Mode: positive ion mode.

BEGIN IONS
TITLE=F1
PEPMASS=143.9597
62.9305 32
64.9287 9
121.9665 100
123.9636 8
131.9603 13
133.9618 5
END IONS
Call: Likely inorganic or metal-containing ion. RT 755 s.

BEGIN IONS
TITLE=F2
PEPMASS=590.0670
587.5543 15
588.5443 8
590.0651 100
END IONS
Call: Likely inorganic or metal-containing ion. A better scan would help confirm this. RT 645 s.

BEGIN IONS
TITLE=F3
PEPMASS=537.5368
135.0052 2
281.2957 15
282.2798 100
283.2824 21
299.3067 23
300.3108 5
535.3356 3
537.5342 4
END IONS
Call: Tentatively N-[2-(hexadecanoylamino)ethyl]hexadecanamide, CCCCCCCCCCCCCCCC(=O)NCCNC(=O)CCCCCCCCCCCCCCC or a related isomer (C34H68N2O2, [M+H]+). RT 717 s.
Structure candidates for C34H68N2O2 [M+H]+, most likely first: N-[2-(hexadecanoylamino)ethyl]hexadecanamide, CCCCCCCCCCCCCCCC(=O)NCCNC(=O)CCCCCCCCCCCCCCC: 68% | something else: 32%

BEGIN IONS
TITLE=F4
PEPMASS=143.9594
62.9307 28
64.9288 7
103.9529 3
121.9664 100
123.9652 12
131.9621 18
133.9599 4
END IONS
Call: Likely inorganic or metal-containing ion. RT 752 s.

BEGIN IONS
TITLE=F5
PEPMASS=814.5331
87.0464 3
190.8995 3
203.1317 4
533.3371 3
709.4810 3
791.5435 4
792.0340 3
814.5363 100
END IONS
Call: Likely the lipid PE 40:6 (C45H78NO8P, [M+Na]+). This ion alone may not settle the call. RT 635 s.

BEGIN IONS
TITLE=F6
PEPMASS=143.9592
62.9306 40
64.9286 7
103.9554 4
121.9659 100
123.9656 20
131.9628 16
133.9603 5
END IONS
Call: Likely inorganic or metal-containing ion. RT 748 s.

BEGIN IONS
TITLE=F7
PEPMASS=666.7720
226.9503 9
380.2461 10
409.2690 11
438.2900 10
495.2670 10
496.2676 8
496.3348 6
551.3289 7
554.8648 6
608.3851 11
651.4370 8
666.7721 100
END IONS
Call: Likely inorganic or metal-containing ion. A better scan would help confirm this. RT 707 s.

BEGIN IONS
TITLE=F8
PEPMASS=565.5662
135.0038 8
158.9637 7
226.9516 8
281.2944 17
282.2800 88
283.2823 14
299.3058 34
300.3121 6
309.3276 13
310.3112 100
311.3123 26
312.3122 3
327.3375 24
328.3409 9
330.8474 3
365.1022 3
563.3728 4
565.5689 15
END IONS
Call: Tentatively N-[2-(hexadecanoylamino)ethyl]octadecanamide, CCCCCCCCCCCCCCCCCC(=O)NCCNC(=O)CCCCCCCCCCCCCCC or a related isomer (C36H72N2O2, [M+H]+). Class: Fatty Acyls. RT 786 s.
Structure candidates for C36H72N2O2 [M+H]+, most likely first: N-[2-(hexadecanoylamino)ethyl]octadecanamide, CCCCCCCCCCCCCCCCCC(=O)NCCNC(=O)CCCCCCCCCCCCCCC: 55% | something else: 45%

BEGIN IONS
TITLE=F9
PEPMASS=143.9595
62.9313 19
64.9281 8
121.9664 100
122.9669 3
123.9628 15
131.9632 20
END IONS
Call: Likely inorganic or metal-containing ion. RT 732 s.

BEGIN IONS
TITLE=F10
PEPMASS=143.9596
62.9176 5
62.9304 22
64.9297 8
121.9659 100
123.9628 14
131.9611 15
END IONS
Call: Likely inorganic or metal-containing ion. RT 725 s.

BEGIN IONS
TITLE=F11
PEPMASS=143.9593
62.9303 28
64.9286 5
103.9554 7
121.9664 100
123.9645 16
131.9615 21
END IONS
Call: Likely inorganic or metal-containing ion. RT 756 s.

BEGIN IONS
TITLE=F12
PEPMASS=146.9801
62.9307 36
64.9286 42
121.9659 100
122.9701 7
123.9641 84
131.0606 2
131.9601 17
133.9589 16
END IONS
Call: Likely inorganic or metal-containing ion. RT 787 s.

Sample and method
Source given for the study: food metagenome
Mass spectrometer: maXis
Preparation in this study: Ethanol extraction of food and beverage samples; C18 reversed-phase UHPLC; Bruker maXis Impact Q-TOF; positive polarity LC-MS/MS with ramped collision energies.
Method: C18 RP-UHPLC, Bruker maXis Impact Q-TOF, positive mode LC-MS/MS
Extract: ethanol
Material: food and beverage
Title: Global Foodomics dataset 3500
Tags: food
